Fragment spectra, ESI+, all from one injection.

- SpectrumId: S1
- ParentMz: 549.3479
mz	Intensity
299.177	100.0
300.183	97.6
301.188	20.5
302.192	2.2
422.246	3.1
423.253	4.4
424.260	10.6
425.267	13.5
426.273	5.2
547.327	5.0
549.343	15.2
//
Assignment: C32H45N4O4+; most likely C32H44N4O4 as [M+H]+. No structure assigned. A better scan would help confirm this. tR 4.8 min.

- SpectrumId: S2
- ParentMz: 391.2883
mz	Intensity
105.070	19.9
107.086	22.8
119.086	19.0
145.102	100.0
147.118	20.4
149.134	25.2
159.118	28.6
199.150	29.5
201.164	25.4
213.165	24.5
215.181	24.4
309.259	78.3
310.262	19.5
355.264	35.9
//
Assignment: Tentatively 12-Ketolithocholic acid, CC(CCC(=O)O)C1CCC2C3CCC4CC(O)CCC4(C)C3CC(=O)C12C (C24H38O4, [M+H]+). Likely class: Steroids and steroid derivatives. tR 5.9 min.
Ranked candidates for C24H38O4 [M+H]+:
  12-Ketolithocholic acid, CC(CCC(=O)O)C1CCC2C3CCC4CC(O)CCC4(C)C3CC(=O)C12C: 0.56
  CC(CC(O)C(=O)O)C1CCC2C3CCC4CCCCC4(C)C3CC(=O)C12C: 0.05
  7beta-Hydroxy-12-oxo-5beta-cholan-24-oic Acid, CC(CCC(=O)O)C1CCC2C3C(O)CC4CCCCC4(C)C3CC(=O)C12C: 0.04
  other: 0.35

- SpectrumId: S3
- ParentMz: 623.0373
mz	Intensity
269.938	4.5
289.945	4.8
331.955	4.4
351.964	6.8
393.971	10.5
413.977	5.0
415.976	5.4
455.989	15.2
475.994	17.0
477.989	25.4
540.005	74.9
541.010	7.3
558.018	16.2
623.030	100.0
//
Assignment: Reads as inorganic or metal-containing ion. A better scan would help confirm this. tR 8.5 min.

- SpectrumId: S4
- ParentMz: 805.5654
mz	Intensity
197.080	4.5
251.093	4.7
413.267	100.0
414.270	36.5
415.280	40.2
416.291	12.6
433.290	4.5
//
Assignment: C48H78NaO8+; most likely C48H78O8 as [M+Na]+. No structure assigned. This ion alone may not settle the call. tR 6.3 min.

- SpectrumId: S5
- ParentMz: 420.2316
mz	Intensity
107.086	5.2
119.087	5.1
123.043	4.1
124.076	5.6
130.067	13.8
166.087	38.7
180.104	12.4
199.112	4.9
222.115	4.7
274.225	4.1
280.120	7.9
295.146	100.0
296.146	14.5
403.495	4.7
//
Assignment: Tentative composition C25H30N3O3+. tR 5.4 min.

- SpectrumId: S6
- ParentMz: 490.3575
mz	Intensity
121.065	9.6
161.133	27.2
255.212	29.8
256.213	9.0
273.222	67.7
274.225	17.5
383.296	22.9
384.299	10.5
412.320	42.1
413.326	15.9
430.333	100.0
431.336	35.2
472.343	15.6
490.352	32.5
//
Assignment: Tentative composition C29H48NO5+. A better scan would help confirm this. tR 4.9 min.

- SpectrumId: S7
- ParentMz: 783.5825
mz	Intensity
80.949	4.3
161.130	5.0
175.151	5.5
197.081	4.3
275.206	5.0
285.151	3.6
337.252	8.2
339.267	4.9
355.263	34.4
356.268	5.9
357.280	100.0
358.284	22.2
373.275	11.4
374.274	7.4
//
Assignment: Tentatively CC(CCC(=O)O)C1CCC2C3C(O)CC4CC(OC(=O)CCC(C)C5CCC6C7C(O)CC8CC(O)CCC8(C)C7CC(O)C56C)CCC4(C)C3CCC12C or a related isomer (C48H78O8, [M+H]+). tR 6.3 min.
Ranked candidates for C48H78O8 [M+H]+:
  CC(CCC(=O)O)C1CCC2C3C(O)CC4CC(OC(=O)CCC(C)C5CCC6C7C(O)CC8CC(O)CCC8(C)C7CC(O)C56C)CCC4(C)C3CCC12C: 0.38
  CC(CCC(=O)OC1CCC2(C)C(C1)CC(O)C1C2CC(O)C2(C)C(C(C)CCC(=O)O)CCC12)C1CCC2C3CCC4CC(O)CCC4(C)C3CC(O)C12C: 0.10
  CC(CCC(=O)OC1CCC2(C)C(C1)CC(O)C1C2CC(O)C2(C)C(C(C)CCC(=O)O)CCC12)C1CCC2C3C(O)CC4CC(O)CCC4(C)C3CCC12C: 0.07
  other: 0.45

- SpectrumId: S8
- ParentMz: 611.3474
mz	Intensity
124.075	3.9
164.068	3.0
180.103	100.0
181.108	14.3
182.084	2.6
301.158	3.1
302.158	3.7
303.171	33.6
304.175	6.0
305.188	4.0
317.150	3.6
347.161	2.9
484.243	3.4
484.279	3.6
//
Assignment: C33H47N4O7+; most likely C33H46N4O7 as [M+H]+. No structure assigned. Likely class: Tetrapyrroles and derivatives. tR 4.7 min.

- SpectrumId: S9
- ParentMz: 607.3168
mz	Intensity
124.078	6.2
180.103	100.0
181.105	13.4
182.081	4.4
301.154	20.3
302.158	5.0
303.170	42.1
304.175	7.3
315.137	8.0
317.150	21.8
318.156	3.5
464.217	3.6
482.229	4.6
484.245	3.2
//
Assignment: C33H43N4O7+; most likely C33H42N4O7 as [M+H]+. No structure assigned. Likely class: Tetrapyrroles and derivatives. tR 4.6 min.

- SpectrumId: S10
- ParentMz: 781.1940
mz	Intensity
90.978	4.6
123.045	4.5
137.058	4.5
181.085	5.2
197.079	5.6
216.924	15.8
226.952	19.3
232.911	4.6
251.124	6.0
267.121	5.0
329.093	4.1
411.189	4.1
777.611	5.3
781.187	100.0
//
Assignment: Reads as siloxane background ion. A better scan would help confirm this. tR 10.7 min.

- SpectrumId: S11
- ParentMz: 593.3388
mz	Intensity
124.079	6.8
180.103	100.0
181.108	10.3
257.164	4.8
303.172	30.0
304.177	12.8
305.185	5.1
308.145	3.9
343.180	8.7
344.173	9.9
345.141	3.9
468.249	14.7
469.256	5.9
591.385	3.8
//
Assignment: Tentatively Urobilinogen, CCC1=C(C)C(Cc2[nH]c(Cc3[nH]c(CC4NC(=O)C(C)=C4CC)c(C)c3CCC(=O)O)c(CCC(=O)O)c2C)NC1=O (C33H44N4O6, [M+H]+). A better scan would help confirm this. tR 5.6 min.
Ranked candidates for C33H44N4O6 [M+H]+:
  Urobilinogen, CCC1=C(C)C(Cc2[nH]c(Cc3[nH]c(CC4NC(=O)C(C)=C4CC)c(C)c3CCC(=O)O)c(CCC(=O)O)c2C)NC1=O: 0.53
  CCC1=C(C)C(Cc2[nH]c(Cc3[nH]c(CC4NC(=O)C(CC)=C4C)c(C)c3CCC(=O)O)c(CCC(=O)O)c2C)NC1=O: 0.04
  other: 0.43

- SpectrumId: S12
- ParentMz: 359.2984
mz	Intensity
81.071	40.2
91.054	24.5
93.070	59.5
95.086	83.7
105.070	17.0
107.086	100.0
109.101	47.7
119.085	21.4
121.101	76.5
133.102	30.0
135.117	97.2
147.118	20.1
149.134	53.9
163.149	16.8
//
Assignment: Tentatively Lithocholic acid, CC(CCC(=O)O)C1CCC2C3CCC4CC(O)CCC4(C)C3CCC12C (C24H40O3, [M+H-H2O]+). Likely class: Steroids and steroid derivatives. tR 7.3 min.
Ranked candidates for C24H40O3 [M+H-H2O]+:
  Lithocholic acid, CC(CCC(=O)O)C1CCC2C3CCC4CC(O)CCC4(C)C3CCC12C: 0.60
  CC(CCC(=O)O)C1CCC2C3CCC4CCCC(O)C4(C)C3CCC12C: 0.04
  7alpha-Hydroxy-5beta-cholan-24-oic Acid, CC(CCC(=O)O)C1CCC2C3C(O)CC4CCCCC4(C)C3CCC12C: 0.03
  other: 0.33

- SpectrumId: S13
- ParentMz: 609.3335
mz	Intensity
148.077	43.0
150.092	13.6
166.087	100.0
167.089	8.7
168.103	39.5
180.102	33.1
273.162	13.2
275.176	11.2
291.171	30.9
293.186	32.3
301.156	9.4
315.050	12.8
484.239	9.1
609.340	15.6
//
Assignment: Tentative composition C33H45N4O7+. A better scan would help confirm this. tR 5.0 min.
Ranked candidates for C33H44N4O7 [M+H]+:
  CCC1=C(C)C(Cc2[nH]c(Cc3[nH]c(CC4NC(=O)C(C)=C4CCO)c(C)c3CCC(=O)O)c(CCC(=O)O)c2C)NC1=O: 0.16
  other: 0.84

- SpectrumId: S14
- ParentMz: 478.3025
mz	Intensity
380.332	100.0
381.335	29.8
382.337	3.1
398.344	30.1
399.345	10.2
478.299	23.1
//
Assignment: Tentative composition C27H44NO4S+. Likely class: Steroids and steroid derivatives. tR 4.8 min.

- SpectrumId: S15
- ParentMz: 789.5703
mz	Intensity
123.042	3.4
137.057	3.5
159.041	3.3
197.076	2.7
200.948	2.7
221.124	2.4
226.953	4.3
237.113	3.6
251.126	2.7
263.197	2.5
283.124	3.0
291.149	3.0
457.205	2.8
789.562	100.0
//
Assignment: Tentative composition C48H78NaO7+. This ion alone may not settle the call. tR 9.5 min.

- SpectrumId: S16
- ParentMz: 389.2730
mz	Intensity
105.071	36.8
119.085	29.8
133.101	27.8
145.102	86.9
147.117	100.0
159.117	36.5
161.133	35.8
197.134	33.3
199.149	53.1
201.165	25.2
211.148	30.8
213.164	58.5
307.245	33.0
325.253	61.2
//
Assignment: Tentatively 3,12-Diketocholanic acid, CC(CCC(=O)O)C1CCC2C3CCC4CC(=O)CCC4(C)C3CC(=O)C12C (C24H36O4, [M+H]+). Likely class: Steroids and steroid derivatives. tR 6.1 min.
Ranked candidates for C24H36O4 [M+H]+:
  3,12-Diketocholanic acid, CC(CCC(=O)O)C1CCC2C3CCC4CC(=O)CCC4(C)C3CC(=O)C12C: 0.67
  7,12-Dioxo-5beta-cholan-24-oic acid, CC(CCC(=O)O)C1CCC2C3C(=O)CC4CCCCC4(C)C3CC(=O)C12C: 0.03
  other: 0.30

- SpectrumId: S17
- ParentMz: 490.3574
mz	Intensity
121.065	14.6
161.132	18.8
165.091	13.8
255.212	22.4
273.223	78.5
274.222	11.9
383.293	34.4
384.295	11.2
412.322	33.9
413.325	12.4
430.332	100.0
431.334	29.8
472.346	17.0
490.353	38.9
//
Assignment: Tentative composition C29H48NO5+. A better scan would help confirm this. tR 4.9 min.
Ranked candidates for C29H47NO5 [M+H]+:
  CC(=O)OC1CC(CO)CNC12OC1CC3C4CCC5CC(O)CCC5(C)C4CCC3(C)C1C2C (in silico): 0.11
  other: 0.89

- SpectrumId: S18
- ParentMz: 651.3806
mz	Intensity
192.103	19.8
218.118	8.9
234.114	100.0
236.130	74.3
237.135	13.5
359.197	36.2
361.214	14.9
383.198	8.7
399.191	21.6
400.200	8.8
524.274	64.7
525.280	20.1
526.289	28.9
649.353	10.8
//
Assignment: Tentative composition C36H51N4O7+. tR 5.1 min.

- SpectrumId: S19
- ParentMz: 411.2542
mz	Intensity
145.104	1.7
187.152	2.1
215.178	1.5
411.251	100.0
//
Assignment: Composition C24H36NaO4+; not identified further. A better scan would help confirm this. tR 6.0 min.

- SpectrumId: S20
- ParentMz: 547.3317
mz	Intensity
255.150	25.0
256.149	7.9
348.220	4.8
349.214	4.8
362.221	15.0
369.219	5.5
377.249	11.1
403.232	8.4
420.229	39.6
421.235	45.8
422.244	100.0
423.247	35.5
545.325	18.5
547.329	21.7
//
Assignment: Tentative composition C32H43N4O4+. Likely class: Tetrapyrroles and derivatives. tR 5.3 min.

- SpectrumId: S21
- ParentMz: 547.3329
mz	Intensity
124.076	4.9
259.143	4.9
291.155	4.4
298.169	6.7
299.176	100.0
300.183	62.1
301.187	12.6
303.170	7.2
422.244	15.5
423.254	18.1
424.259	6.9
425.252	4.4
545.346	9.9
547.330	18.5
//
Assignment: C32H43N4O4+; most likely C32H42N4O4 as [M+H]+. No structure assigned. tR 4.7 min.

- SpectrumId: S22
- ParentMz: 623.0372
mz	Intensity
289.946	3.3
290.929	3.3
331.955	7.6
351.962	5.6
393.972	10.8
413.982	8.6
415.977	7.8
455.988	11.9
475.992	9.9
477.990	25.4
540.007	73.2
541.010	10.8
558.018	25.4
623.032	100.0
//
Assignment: Reads as inorganic or metal-containing ion. A better scan would help confirm this. tR 6.9 min.

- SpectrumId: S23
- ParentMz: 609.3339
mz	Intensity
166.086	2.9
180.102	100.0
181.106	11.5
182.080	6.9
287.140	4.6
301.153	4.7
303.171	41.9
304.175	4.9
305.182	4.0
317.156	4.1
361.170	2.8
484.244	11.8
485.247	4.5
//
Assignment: C33H45N4O7+; most likely C33H44N4O7 as [M+H]+. No structure assigned. Likely class: Tetrapyrroles and derivatives. tR 4.8 min.
Ranked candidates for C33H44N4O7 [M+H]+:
  CCC1=C(C)C(Cc2[nH]c(Cc3[nH]c(CC4NC(=O)C(C)=C4CCO)c(C)c3CCC(=O)O)c(CCC(=O)O)c2C)NC1=O: 0.30
  CC=C1C(=O)NC(Cc2[nH]c(Cc3[nH]c(=CC4NC(=O)C(C)C4CC)c(=CO)c3CCC(=O)O)c(CCC(=O)O)c2C)C1C: 0.04
  CCC1C(=O)NC(Cc2[nH]c(Cc3[nH]c(C=C4NC(=O)C(C)C4CC)c(C)c3CCC(=O)O)c(CCC(=O)O)c2C)C1=CO: 0.04
  other: 0.62

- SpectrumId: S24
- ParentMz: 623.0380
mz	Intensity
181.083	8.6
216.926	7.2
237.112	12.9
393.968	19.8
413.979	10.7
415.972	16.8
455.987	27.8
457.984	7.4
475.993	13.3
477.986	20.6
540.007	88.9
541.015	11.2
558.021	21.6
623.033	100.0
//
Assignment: Reads as inorganic or metal-containing ion. A better scan would help confirm this. tR 10.0 min.

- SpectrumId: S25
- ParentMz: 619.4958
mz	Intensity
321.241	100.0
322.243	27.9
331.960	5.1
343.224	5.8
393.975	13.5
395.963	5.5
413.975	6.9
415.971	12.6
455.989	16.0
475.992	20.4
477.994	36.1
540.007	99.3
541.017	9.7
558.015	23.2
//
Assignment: Composition C36H68NaO6+; not identified further. Much of the strong signal is not assigned to this ion. tR 7.7 min.

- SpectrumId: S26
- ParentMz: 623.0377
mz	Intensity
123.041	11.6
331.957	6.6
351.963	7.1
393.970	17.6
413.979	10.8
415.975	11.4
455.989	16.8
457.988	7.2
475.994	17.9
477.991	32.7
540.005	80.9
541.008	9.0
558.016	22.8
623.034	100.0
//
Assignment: Reads as inorganic or metal-containing ion. A better scan would help confirm this. tR 9.5 min.

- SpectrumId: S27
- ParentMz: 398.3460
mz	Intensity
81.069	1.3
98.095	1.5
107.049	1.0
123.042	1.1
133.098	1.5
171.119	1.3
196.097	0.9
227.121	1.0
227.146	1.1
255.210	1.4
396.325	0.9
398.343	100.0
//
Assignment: Tentative composition C27H44NO+. A better scan would help confirm this. tR 5.3 min.

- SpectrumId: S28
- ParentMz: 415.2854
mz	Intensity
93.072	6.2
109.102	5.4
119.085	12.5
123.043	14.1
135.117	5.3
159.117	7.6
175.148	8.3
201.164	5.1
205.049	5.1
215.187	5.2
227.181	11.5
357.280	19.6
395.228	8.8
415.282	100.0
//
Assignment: C24H40NaO4+; most likely C24H40O4 as [M+Na]+. No structure assigned. A better scan would help confirm this. tR 6.3 min.

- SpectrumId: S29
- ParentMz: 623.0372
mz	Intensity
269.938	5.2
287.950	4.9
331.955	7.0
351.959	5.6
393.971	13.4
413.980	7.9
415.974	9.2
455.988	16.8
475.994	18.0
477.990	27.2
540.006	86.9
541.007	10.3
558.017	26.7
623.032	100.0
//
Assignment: Reads as inorganic or metal-containing ion. A better scan would help confirm this. tR 7.4 min.

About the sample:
Source: Homo sapiens
Mass spectrometer: maXis
Study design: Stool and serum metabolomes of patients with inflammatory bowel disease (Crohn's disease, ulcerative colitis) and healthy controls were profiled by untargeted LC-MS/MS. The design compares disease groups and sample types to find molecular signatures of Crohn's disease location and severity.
Clinical group: Crohn's disease
Material: feces
Dataset: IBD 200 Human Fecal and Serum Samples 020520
